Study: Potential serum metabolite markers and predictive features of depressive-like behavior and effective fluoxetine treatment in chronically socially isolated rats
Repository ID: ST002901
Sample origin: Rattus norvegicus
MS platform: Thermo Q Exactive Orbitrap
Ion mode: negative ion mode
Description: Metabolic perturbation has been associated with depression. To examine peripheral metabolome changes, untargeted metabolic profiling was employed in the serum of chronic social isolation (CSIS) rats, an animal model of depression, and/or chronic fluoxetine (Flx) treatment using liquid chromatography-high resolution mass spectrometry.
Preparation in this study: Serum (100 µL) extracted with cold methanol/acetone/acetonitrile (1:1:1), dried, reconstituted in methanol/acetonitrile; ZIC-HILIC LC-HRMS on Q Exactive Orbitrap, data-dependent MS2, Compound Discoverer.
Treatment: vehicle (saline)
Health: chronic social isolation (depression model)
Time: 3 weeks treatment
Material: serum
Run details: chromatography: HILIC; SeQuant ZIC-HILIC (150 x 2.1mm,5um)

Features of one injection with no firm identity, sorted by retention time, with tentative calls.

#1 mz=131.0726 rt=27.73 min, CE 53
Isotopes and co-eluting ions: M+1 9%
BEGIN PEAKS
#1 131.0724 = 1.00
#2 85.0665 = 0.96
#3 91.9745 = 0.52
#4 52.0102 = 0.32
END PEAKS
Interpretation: Best ion formula, uncertain: C6H11O3-.
Peaks:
  85.0665 = C5H9O- (loss of CH2O2)
  131.0724 = precursor

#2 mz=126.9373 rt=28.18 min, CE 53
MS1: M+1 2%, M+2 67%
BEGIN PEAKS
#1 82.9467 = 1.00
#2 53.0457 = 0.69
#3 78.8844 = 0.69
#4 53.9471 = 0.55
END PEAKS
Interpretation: Likely inorganic or metal-containing ion.

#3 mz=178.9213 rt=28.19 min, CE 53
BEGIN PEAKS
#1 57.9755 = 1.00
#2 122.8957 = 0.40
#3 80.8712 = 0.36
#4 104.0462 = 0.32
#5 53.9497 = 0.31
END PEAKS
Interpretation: Likely inorganic or metal-containing ion. The spectrum may be mixed.

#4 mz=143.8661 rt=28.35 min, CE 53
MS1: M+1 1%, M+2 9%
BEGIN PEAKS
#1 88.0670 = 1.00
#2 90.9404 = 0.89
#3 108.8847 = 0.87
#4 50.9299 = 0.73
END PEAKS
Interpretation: Likely inorganic or metal-containing ion.

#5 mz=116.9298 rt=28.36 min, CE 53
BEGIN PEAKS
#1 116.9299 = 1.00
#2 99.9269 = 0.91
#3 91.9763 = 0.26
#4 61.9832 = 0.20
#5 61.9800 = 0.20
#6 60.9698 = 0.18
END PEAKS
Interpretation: Likely inorganic or metal-containing ion. The spectrum may be mixed.

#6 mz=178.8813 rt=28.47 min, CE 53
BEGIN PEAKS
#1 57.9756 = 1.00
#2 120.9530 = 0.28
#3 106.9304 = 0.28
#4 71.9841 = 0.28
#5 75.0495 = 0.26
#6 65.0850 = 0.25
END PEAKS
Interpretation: Likely inorganic or metal-containing ion. The spectrum may be mixed.

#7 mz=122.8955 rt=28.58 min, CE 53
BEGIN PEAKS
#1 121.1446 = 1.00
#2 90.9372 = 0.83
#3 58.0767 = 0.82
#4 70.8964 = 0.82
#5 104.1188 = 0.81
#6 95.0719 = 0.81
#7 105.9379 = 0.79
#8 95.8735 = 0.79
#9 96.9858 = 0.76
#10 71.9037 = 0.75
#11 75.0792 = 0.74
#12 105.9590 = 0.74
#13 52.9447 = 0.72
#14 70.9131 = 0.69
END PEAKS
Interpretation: Likely inorganic or metal-containing ion.

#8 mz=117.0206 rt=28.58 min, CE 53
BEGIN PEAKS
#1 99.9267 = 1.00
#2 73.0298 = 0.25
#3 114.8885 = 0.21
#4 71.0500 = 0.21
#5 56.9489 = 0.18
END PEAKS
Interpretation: Likely inorganic or metal-containing ion. The spectrum may be mixed.

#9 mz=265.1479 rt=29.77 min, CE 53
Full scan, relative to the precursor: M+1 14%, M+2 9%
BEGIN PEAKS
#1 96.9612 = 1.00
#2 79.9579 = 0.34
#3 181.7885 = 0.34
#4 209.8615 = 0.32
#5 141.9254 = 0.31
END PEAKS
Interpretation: C12H25O4S-; most likely C12H26O4S as [M-H]-. No structure assigned. Likely class: Organic sulfuric acids and derivatives. This scan alone may not settle the call.
Candidates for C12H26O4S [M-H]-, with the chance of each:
  Dodecyl sulfate, CCCCCCCCCCCCOS(=O)(=O)O 0.28
  2-butyloctyl hydrogen sulfate, CCCCCCC(CCCC)COS(=O)(=O)O 0.05
  7-methylundecyl hydrogen sulfate, CCCCC(C)CCCCCCOS(=O)(=O)O 0.04
  6-methylundecyl hydrogen sulfate, CCCCCC(C)CCCCCOS(=O)(=O)O 0.03
  2-methylundecyl hydrogen sulfate, CCCCCCCCCC(C)COS(=O)(=O)O 0.03
  not listed 0.57
Peaks:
  96.9612 = HO4S-

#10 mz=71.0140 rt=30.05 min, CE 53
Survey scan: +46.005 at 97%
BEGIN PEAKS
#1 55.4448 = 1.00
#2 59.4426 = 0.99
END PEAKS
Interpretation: Best ion formula, uncertain: C3H3O2-. This ion alone may not settle the call. Much of the strong signal is not assigned to this ion.

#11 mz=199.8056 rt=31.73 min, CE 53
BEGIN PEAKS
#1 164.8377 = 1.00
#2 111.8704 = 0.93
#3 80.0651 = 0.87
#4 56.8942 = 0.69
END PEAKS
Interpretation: Likely inorganic or metal-containing ion.

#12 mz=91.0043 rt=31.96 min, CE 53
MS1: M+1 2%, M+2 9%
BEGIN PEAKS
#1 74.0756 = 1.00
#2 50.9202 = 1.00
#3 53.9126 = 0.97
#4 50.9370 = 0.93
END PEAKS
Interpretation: Likely inorganic or metal-containing ion.

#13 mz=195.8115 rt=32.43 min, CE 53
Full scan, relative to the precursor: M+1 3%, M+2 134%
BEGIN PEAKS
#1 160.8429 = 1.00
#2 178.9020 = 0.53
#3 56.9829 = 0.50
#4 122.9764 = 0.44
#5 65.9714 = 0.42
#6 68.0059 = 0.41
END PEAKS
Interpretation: Likely inorganic or metal-containing ion.

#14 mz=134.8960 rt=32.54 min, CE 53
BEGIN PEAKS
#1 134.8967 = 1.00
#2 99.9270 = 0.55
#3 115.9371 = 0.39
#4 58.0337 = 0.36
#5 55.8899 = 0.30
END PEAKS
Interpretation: Likely inorganic or metal-containing ion. The spectrum may be mixed.

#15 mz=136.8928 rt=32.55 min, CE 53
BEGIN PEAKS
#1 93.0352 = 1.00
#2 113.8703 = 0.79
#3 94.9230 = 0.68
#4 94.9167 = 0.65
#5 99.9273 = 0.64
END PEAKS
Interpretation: Likely inorganic or metal-containing ion. The spectrum may be mixed.

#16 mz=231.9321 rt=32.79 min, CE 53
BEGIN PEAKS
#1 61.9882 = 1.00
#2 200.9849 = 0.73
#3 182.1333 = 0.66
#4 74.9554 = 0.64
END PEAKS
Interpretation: Likely inorganic or metal-containing ion. The spectrum may be mixed.
